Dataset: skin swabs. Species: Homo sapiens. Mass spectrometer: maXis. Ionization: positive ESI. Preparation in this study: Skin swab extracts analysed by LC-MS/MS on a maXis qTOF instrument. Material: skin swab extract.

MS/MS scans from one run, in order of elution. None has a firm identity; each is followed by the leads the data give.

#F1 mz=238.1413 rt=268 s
[85.064 6] "C5H9O+"
[105.064 5]
[137.134 4] "C10H17+"
[178.121 45] "C11H16NO+"
[179.127 7]
[191.143 3]
[219.041 3]
[221.216 4]
[238.142 100] "C13H20NO3+ precursor"
Best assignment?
Tentative composition C13H20NO3+. A better scan would help confirm this.

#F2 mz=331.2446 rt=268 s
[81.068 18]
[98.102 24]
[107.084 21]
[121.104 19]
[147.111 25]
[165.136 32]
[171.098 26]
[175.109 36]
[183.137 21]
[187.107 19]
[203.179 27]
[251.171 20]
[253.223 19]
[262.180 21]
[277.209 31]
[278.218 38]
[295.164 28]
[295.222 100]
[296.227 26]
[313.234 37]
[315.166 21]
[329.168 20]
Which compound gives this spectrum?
Precursor loses H2O to 313.234, 2 H2O to 295.222.

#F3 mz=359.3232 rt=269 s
[240.230 100] "C15H30NO+"
[241.233 15]
[357.198 7]
[359.326 62] "C20H43N2O3+ precursor"
Identity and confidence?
Tentatively CCCCCCCCCCCC(=O)NCCC[N+](C)(C)CC(O)CO or a related isomer (C20H43N2O3, [M]+). A better scan would help confirm this.
Possible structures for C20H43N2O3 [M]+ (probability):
- CCCCCCCCCCCC(=O)NCCC[N+](C)(C)CC(O)CO: 60%
- other: 40%

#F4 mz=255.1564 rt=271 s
[97.990 8]
[102.908 4]
[111.115 12] "C8H15+"
[139.077 10] "C8H11O2+"
[151.148 6] "C11H19+"
[167.142 27]
[169.098 9]
[181.079 11]
[184.006 6]
[187.008 10]
[191.150 11]
[195.138 100] "C12H19O2+"
[196.147 21]
[199.100 4]
[209.160 8]
[210.023 9]
[236.139 8]
[237.135 12]
[238.150 9]
[255.154 38] "C12H24NaO4+ precursor"
Which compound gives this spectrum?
Tentative composition C12H24NaO4+.

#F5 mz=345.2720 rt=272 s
[226.214 100] "C14H28NO+"
[227.218 15]
[345.273 68] "C18H37N2O4+ precursor"
What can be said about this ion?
Likely CCCCCCCCCCCC(=O)NCCN(CCO)CC(=O)O or a close isomer (C18H36N2O4, [M+H]+). Likely class: Carboxylic acids and derivatives.
Possible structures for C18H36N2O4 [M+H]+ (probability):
- CCCCCCCCCCCC(=O)NCCN(CCO)CC(=O)O: 70%
- other: 30%

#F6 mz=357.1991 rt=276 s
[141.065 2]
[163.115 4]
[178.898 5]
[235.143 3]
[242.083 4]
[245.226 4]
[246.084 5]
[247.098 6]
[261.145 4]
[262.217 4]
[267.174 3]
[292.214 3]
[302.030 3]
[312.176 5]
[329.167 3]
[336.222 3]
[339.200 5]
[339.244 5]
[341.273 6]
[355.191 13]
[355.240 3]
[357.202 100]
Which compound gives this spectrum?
Tentative composition C20H30NaO4+. This ion alone may not settle the call.

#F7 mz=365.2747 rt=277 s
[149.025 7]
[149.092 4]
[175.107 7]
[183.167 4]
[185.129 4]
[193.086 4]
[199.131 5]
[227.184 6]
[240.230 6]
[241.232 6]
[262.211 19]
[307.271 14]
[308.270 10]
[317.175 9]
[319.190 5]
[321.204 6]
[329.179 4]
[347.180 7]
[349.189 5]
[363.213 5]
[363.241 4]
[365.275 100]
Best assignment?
Tentative composition C19H38N2NaO3+. A better scan would help confirm this.

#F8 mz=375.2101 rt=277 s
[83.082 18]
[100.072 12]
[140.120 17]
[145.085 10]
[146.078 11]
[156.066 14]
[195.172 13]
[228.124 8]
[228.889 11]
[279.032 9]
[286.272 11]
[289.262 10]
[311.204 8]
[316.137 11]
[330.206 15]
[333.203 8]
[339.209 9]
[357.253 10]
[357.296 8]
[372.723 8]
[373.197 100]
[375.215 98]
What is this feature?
Tentative composition C20H32NaO5+. This ion alone may not settle the call.

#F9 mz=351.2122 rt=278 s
[147.108 5]
[173.129 29]
[175.142 5]
[185.127 7]
[187.140 6]
[189.162 11] "C14H21+"
[190.171 5]
[202.162 7]
[241.190 9]
[243.206 4]
[259.201 17]
[261.178 5]
[263.164 5] "C16H23O3+"
[269.190 5] "C19H25O+"
[287.197 15] "C19H27O2+"
[305.211 23] "C19H29O3+"
[307.230 6] "C19H31O3+"
[315.185 6]
[317.212 6]
[333.202 100] "C20H29O4+"
[334.208 38]
[335.222 9]
Best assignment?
Ion C20H31O5+, likely [M+H]+ of C20H30O5; structure open. A better scan would help confirm this.

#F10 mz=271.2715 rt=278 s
[183.172 4] "C12H23O+"
[240.231 83] "C15H30NO+"
[241.230 22]
[254.244 11]
[271.274 100] "C16H35N2O+ precursor"
Best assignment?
Tentative composition C16H35N2O+. A better scan would help confirm this.

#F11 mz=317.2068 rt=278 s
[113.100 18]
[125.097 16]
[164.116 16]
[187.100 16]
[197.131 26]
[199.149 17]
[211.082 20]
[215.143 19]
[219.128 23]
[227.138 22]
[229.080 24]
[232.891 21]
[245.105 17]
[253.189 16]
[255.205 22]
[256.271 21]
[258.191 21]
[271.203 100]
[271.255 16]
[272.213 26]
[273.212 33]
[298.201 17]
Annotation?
Tentative composition C20H29O3+. A better scan would help confirm this.

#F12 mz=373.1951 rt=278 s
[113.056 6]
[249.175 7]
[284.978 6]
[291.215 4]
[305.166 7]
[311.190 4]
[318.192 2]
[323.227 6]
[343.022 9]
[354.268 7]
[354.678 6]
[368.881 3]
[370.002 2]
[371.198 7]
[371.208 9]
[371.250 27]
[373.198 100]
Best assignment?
Ion formula C20H30NaO5+; adduct and structure open. This ion alone may not settle the call.

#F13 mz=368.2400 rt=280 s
[107.079 26]
[162.103 26]
[167.108 100] "C10H15O2+"
[182.055 28]
[187.150 26] "C14H19+"
[202.997 19]
[245.218 23]
[261.189 23]
[276.193 23]
[279.928 26]
[286.198 20] "C15H28NO4+"
[287.195 45]
[289.219 31] "C19H29O2+"
[299.226 26]
[303.191 19]
[304.197 50]
[305.211 21] "C19H29O3+"
[332.198 35]
[333.203 63] "C20H29O4+"
[351.215 83] "C20H31O5+"
[352.207 25]
[366.150 32]
Which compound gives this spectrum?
Tentative composition C20H34NO5+. A better scan would help confirm this.

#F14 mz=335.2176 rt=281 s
[149.142 5]
[159.112 6]
[169.121 5] "C10H17O2+"
[173.093 18]
[174.098 14]
[181.116 7]
[191.111 6]
[203.179 9] "C15H23+"
[219.100 34] "C13H15O3+"
[229.153 5]
[243.211 19] "C18H27+"
[255.207 5]
[271.204 54] "C19H27O+"
[272.210 14]
[273.218 24] "C19H29O+"
[289.215 100] "C19H29O2+"
[290.212 11]
[315.194 7]
[317.214 12] "C20H29O3+"
[319.192 8] "C19H27O4+"
[333.197 6]
[335.222 26] "C20H31O4+ precursor"
Annotation?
Ion C20H31O4+, likely [M+H]+ of C20H30O4; structure open. A better scan would help confirm this.

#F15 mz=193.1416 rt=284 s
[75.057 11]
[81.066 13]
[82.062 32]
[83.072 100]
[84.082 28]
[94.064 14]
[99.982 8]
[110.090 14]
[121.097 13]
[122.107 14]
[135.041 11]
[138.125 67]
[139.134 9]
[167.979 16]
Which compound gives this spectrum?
Low-mass fragments fit 84.082 C5H10N+.
